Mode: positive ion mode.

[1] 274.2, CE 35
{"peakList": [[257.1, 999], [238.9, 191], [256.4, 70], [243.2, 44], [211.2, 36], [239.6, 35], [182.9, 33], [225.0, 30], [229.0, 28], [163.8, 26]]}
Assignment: Best ion formula, uncertain: C13H24NO5+. This spectrum alone may not be enough to confirm it. RT = 51.6 min

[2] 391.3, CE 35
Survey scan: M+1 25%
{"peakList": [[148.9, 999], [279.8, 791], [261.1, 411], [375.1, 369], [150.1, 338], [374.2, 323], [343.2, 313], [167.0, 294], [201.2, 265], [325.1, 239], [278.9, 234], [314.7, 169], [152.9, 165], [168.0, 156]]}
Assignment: Best ion formula, uncertain: C24H39O4+. This spectrum alone may not be enough to confirm it. RT = 51.7 min

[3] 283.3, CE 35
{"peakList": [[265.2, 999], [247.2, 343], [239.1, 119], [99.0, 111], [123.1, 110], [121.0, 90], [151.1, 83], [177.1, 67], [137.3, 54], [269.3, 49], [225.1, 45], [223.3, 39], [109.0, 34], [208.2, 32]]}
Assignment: Best ion formula, uncertain: C18H35O2+. This spectrum alone may not be enough to confirm it. RT = 51.8 min

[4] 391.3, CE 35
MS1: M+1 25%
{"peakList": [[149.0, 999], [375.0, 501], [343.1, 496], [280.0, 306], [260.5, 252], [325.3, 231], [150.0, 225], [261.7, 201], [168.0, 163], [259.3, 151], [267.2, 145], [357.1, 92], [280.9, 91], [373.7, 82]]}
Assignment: Best ion formula, uncertain: C24H39O4+. This spectrum alone may not be enough to confirm it. RT = 52.1 min

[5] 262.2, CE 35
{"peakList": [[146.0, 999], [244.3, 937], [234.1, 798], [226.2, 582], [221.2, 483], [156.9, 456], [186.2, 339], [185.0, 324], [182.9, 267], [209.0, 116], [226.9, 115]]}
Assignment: Best ion formula, uncertain: C12H24NO5+. This spectrum alone may not be enough to confirm it. RT = 52.7 min

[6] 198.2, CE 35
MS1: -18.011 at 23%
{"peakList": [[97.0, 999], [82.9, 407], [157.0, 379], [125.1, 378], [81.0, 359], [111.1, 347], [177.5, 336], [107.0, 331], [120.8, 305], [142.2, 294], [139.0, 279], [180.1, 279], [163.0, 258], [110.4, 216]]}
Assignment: Best ion formula, uncertain: C12H24NO+. This spectrum alone may not be enough to confirm it. RT = 54.6 min

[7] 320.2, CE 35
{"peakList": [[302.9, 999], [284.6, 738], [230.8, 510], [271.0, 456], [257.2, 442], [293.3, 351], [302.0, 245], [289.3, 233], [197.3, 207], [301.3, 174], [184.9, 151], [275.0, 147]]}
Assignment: Best ion formula, uncertain: C15H30NO6+. This spectrum alone may not be enough to confirm it. RT = 55.1 min

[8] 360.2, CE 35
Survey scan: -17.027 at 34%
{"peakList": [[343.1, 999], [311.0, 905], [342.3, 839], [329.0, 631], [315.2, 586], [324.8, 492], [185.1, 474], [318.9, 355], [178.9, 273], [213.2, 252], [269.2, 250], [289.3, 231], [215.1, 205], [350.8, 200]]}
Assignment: Best ion formula, uncertain: C18H34NO6+. This spectrum alone may not be enough to confirm it. RT = 55.3 min

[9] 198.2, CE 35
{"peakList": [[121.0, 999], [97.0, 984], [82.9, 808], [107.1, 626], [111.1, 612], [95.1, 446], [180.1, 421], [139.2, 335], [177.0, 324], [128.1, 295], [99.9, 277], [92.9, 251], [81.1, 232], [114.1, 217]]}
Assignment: Best ion formula, uncertain: C12H24NO+. This spectrum alone may not be enough to confirm it. The spectrum may be mixed. RT = 55.8 min

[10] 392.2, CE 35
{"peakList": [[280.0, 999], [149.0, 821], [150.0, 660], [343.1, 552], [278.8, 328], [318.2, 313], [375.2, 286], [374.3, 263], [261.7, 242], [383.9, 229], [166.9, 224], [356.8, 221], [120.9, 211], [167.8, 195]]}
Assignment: Best ion formula, uncertain: C18H34NO8+. This spectrum alone may not be enough to confirm it. The spectrum may be mixed. RT = 57.0 min

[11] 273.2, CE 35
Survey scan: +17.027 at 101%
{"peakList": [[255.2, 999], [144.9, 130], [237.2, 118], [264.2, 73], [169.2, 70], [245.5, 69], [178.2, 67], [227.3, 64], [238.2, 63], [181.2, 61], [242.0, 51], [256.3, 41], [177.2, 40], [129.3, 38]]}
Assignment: Best ion formula, uncertain: C14H25O5+. This spectrum alone may not be enough to confirm it. RT = 57.3 min

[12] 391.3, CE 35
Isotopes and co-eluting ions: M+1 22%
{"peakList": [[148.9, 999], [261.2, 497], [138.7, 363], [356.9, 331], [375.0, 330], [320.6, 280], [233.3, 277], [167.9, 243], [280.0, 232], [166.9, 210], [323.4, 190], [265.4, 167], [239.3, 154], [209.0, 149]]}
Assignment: Best ion formula, uncertain: C24H39O4+. This spectrum alone may not be enough to confirm it. RT = 57.4 min

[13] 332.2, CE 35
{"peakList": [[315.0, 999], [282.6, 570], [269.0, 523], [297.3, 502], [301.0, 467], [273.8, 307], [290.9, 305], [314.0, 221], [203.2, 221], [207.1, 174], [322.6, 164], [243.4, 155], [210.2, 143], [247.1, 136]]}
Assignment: Best ion formula, uncertain: C16H30NO6+. This spectrum alone may not be enough to confirm it. RT = 57.6 min

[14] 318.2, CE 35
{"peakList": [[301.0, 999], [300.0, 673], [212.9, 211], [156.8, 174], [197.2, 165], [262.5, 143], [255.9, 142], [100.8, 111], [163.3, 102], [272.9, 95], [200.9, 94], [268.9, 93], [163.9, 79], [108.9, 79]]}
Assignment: Best ion formula, uncertain: C15H28NO6+. This spectrum alone may not be enough to confirm it. RT = 57.7 min

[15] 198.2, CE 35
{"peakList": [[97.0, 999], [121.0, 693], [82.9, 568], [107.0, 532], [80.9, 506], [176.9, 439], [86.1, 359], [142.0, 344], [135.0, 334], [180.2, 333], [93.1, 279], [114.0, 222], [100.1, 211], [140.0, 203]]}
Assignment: Best ion formula, uncertain: C12H24NO+. This spectrum alone may not be enough to confirm it. RT = 57.8 min

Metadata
Mass spectrometer: LTQ-FT (Thermo Fisher Scientific)
Sample metadata: a blank or control run
Data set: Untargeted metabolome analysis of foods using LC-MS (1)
